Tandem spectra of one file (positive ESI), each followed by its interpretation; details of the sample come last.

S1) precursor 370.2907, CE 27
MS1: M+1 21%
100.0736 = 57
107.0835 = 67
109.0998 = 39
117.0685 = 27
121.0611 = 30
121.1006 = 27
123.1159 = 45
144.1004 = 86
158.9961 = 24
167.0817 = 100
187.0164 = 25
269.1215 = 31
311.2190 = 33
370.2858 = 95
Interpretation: Small ions: 123.1159 C9H15+, 121.1006 C9H13+, 117.0685 C9H9+, 109.0998 C8H13+. Eluted at 7.6 min.

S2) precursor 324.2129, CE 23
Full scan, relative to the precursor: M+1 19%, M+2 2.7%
100.0733 = 6
104.0419 = 5
105.0646 = 8
110.9973 = 4
121.0364 = 6
149.0219 = 100 [C8H5O3+]
150.0235 = 5
180.0897 = 11
205.1182 = 6
211.1068 = 4
229.1096 = 5
245.0901 = 9
253.1299 = 12 [C13H19NO4+•]
269.1332 = 10
Interpretation: Ion formula C18H30NO4+; adduct and structure open. A better scan would help confirm this. Eluted at 7.6 min.

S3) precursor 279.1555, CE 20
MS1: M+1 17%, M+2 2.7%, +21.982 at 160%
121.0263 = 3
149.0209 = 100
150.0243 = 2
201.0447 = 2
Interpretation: Ion formula C16H23O4+; adduct and structure open. A better scan would help confirm this. Some main peaks are unassigned, so the spectrum may be mixed. Eluted at 7.6 min.

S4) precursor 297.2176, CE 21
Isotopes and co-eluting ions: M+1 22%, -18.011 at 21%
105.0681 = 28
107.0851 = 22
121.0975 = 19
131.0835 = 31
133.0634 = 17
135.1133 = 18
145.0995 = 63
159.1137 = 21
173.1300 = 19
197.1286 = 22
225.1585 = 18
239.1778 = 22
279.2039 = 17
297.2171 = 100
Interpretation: Ion formula C21H29O+; adduct and structure open. A better scan would help confirm this. Eluted at 7.6 min.

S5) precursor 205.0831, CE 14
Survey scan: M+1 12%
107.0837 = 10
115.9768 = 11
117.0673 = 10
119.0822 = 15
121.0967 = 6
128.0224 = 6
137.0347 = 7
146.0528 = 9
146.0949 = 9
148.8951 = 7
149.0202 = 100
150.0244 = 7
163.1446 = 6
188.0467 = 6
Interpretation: Ion formula C12H13O3+; adduct and structure open. A better scan would help confirm this. Some main peaks are unassigned, so the spectrum may be mixed. Eluted at 7.7 min.

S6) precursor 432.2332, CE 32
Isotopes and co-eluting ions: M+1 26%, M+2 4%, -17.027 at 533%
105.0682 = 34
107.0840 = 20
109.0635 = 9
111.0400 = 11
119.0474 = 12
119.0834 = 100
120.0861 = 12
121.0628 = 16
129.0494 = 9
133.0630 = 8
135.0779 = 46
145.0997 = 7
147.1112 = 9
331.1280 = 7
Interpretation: Ion formula probably C24H34NO6+. A better scan would help confirm this. Some main peaks are unassigned, so the spectrum may be mixed. Eluted at 7.7 min.

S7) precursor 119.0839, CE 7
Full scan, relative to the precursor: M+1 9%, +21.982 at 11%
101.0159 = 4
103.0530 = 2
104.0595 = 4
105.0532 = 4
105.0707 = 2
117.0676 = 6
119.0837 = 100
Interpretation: Ion formula C9H11+; adduct and structure open. A better scan would help confirm this. Eluted at 7.7 min.

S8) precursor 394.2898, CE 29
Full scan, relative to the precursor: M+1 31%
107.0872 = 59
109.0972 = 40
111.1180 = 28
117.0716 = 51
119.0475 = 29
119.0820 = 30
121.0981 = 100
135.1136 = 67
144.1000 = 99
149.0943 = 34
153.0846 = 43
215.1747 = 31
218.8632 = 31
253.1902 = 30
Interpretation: Ion formula probably C23H40NO4+. A better scan would help confirm this. Some main peaks are unassigned, so the spectrum may be mixed. Eluted at 7.7 min.

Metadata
Species: Homo sapiens
Instrument: Agilent 6550 QTOF
Sample: material: follicular fluid; method: RPLC positive mode; sample source: Follicular fluid; fertility status: Control
Data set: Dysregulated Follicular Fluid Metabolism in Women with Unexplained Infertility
